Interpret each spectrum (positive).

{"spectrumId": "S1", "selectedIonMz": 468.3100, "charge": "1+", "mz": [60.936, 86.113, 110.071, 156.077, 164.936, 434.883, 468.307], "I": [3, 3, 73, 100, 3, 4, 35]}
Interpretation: Low-mass fragments fit 156.077 C6H10N3O2+, 110.071 C5H8N3+. Often a marker: 110.071 (histidine immonium); isomers are possible. Formula: undetermined. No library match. Eluted at 215 s.

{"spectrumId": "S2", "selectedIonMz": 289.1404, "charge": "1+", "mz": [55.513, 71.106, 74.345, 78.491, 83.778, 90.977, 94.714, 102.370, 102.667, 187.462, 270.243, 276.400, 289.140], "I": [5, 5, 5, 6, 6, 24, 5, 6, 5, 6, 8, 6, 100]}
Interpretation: Best ion formula, uncertain: C15H22NaO4+. Another ion of the same compound would help confirm this. Eluted at 216 s.

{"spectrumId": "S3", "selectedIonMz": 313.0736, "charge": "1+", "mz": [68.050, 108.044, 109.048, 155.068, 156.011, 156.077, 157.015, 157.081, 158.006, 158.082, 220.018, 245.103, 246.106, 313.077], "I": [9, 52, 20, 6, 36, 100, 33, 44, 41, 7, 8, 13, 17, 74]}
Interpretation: Low-mass fragments fit 156.077 C6H10N3O2+, 108.044 C6H6NO+, 68.050 C4H6N+. Formula: undetermined. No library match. Eluted at 218 s.

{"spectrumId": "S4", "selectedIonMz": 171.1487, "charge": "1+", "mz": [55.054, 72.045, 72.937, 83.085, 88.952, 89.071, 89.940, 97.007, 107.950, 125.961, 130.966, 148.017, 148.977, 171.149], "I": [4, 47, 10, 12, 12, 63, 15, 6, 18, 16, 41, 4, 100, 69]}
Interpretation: Best ion formula, uncertain: C9H19N2O+. Eluted at 220 s.

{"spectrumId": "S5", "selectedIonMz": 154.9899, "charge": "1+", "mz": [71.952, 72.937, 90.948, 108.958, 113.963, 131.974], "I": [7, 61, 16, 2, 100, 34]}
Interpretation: Likely inorganic or metal-containing ion. Eluted at 221 s.

{"spectrumId": "S6", "selectedIonMz": 267.1374, "charge": "1+", "mz": [58.898, 82.902, 94.954, 107.049, 133.065, 147.080, 159.081, 168.988, 173.110, 222.113, 256.819, 267.138], "I": [4, 5, 5, 100, 29, 23, 8, 5, 5, 7, 6, 21], "label": ["", "", "", "C7H7O+ (C11H12O lost)", "C9H9O+ (C9H10O lost)", "C10H11O+ (C8H8O lost)", "C11H11O+ (C7H8O lost)", "", "", "", "", "precursor"]}
Interpretation: Likely formula C18H18O2 ([M+H]+, ion C18H19O2+). Eluted at 222 s.
Chance of each structure for C18H18O2 [M+H]+: 4b,5,6,10b,11,12-hexahydrochrysene-2,8-diol, Oc1ccc2c(c1)CCC1c3ccc(O)cc3CCC21, p=8%; Oc1ccc2c(c1)CCC1(C2)Cc2ccc(O)cc2C1, p=5%; Oc1ccc2c(c1)CC1(CC2)Cc2ccc(O)cc2C1, p=4%; other, p=83%

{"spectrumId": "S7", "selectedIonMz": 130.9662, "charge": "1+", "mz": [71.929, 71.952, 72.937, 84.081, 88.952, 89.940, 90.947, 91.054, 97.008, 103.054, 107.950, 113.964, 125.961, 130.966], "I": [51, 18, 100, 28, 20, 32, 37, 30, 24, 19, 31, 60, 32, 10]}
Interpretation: Likely inorganic or metal-containing ion. Eluted at 223 s.

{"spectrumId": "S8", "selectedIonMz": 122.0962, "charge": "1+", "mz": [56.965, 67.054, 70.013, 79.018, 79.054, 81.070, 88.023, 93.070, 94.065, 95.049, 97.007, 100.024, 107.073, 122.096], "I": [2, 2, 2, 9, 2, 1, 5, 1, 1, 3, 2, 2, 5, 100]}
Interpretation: Likely formula C8H11N ([M+H]+, ion C8H12N+). Eluted at 223 s.

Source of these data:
Species: Rattus norvegicus
Acquired on: Q Exactive
Study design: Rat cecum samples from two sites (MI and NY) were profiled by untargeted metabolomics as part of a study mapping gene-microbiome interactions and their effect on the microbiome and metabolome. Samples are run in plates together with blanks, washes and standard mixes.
Material: cecum
Setting: site MI
Extract: 50% MeOH
Method: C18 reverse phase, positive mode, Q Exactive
Data set: CMI - SEED - Cecum Metabolomics
Keywords: rat, cecum, SEED, CMI
Repository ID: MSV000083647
